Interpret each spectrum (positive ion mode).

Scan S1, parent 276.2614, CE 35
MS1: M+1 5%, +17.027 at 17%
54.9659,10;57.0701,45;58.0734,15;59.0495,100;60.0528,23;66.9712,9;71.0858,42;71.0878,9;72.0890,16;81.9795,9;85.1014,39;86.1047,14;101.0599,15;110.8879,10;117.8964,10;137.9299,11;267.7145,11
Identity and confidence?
Ion C16H35O3+, likely [M+H]+ of C16H34O3; structure open. The selected precursor is its M+1 isotope peak. Eluted at 21.3 min.

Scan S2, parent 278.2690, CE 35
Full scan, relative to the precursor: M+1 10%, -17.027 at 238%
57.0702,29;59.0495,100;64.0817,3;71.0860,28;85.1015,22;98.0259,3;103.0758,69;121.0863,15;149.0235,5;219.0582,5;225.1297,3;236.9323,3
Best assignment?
Tentatively 1-[2-(2-methoxyethoxy)ethoxy]decane, CCCCCCCCCCOCCOCCOC or a related isomer (C15H32O3, [M+NH4]+). Class: Organooxygen compounds. Eluted at 21.3 min.
Peak formulas, by exact mass: m/z 57.0702 C4H9+; m/z 59.0495 C3H7O+; m/z 71.0860 C5H11+; m/z 85.1015 C6H13+; m/z 103.0758 C5H11O2+; m/z 121.0863 C5H13O3+
Chance of each structure for C15H32O3 [M+NH4]+: 1-[2-(2-methoxyethoxy)ethoxy]decane, CCCCCCCCCCOCCOCCOC: 52%; 2-(1-decoxypropan-2-yloxy)ethanol, CCCCCCCCCCOCC(C)OCCO: 4%; not listed: 44%

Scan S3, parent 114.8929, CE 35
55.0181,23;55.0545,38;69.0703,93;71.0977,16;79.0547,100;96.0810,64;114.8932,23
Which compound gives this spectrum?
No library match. No formula scored well. Eluted at 21.3 min.

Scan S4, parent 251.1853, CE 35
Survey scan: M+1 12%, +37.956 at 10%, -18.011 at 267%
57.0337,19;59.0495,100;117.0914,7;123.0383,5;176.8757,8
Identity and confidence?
[M+H]+ of C12H26O5; best candidate, uncertain: Tetrapropylene glycol, CC(O)COC(C)COC(C)COC(C)CO. Eluted at 21.3 min.
Peak formulas, by exact mass: m/z 57.0337 C3H5O+; m/z 59.0495 C3H7O+; m/z 117.0914 C6H13O2+
Chance of each structure for C12H26O5 [M+H]+: Tetrapropylene glycol, CC(O)COC(C)COC(C)COC(C)CO: 53%; CC(O)COC(C)COCC(C)OCC(C)O: 6%; 1-[2-[2-(2-hydroxypropoxy)propoxy]propoxy]propan-2-ol, CC(O)COCC(C)OCC(C)OCC(C)O: 5%; CC(O)COCC(C)OC(C)COCC(C)O: 5%; 3-[3-[3-(3-hydroxypropoxy)propoxy]propoxy]propan-1-ol, OCCCOCCCOCCCOCCCO: 5%; not listed: 26%

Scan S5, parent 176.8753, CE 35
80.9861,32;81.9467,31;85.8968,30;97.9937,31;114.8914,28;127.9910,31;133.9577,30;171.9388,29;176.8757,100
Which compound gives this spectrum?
Reads as inorganic or metal-containing ion. Eluted at 21.3 min.

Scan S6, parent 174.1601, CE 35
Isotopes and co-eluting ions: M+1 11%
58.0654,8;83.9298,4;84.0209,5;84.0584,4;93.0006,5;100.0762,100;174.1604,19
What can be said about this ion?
Best ion formula, uncertain: C8H20N3O+. Class: Carboxylic acids and derivatives. Eluted at 21.3 min.
Peak formulas, by exact mass: m/z 58.0654 C3H8N+; m/z 100.0762 C5H10NO+ (loss of C3H10N2); m/z 174.1604 C8H20N3O+ precursor
Chance of each structure for C8H19N3O [M+H]+: N-[3-(3-aminopropylamino)propyl]acetamide, CC(=O)NCCCNCCCN: 46%; not listed: 54%

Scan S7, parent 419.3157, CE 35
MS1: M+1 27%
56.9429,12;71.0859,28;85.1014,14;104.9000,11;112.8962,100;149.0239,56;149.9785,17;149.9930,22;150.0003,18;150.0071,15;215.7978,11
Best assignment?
Ion formula C26H43O4+; adduct and structure open. A better scan would help confirm this. Much of the strong signal is not assigned to this ion. Eluted at 21.3 min.

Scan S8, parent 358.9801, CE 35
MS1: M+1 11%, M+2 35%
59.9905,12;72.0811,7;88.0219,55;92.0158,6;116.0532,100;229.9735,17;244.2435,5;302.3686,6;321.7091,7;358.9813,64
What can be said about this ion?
Reads as aluminium adduct ion (AlC15H8O7S+). Eluted at 21.3 min.

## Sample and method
Organism: Vibrio cholerae
Mass spectrometer: Thermo Fusion Orbitrap
Method: hilic pos
Strain: N16961 background
Material: bacterial cells
Run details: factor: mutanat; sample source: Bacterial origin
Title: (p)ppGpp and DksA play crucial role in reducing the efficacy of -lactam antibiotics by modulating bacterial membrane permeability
